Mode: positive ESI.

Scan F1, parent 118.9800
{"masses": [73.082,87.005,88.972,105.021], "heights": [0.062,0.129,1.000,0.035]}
Likely inorganic or metal-containing ion. This scan alone may not settle the call. Estimated probability 0.78. Elutes at 826 s.

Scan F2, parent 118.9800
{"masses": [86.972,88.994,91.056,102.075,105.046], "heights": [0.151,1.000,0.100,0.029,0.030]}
Likely inorganic or metal-containing ion. This scan alone may not settle the call. Estimated probability 0.78. Elutes at 828 s.

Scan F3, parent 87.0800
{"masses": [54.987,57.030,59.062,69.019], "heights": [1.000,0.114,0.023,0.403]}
Best ion formula, uncertain: C5H11O+. Some main peaks are unassigned, so the spectrum may be mixed. Elutes at 828 s.

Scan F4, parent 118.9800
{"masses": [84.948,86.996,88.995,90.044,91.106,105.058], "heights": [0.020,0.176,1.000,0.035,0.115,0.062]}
Likely inorganic or metal-containing ion. This scan alone may not settle the call. Estimated probability 0.78. Elutes at 829 s.

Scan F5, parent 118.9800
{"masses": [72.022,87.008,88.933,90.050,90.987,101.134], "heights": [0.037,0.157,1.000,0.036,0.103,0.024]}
Likely inorganic or metal-containing ion. Estimated probability 0.80. Elutes at 830 s.

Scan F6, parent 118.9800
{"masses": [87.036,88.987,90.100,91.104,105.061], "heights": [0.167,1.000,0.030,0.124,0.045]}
Likely inorganic or metal-containing ion. This scan alone may not settle the call. Estimated probability 0.78. Elutes at 831 s.

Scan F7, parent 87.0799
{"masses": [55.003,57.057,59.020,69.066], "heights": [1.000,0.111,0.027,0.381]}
Best ion formula, uncertain: C5H11O+. This scan alone may not settle the call. Some main peaks are unassigned, so the spectrum may be mixed. Elutes at 831 s.

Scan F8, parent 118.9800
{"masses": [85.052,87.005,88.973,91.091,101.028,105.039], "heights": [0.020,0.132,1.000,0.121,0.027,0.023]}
Likely inorganic or metal-containing ion. This scan alone may not settle the call. Estimated probability 0.78. Elutes at 832 s.

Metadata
Organism or sample type: Homo sapiens
MS platform: LTQ Orbitrap Velos (Thermo Scientific)
Material: maternal plasma
Title: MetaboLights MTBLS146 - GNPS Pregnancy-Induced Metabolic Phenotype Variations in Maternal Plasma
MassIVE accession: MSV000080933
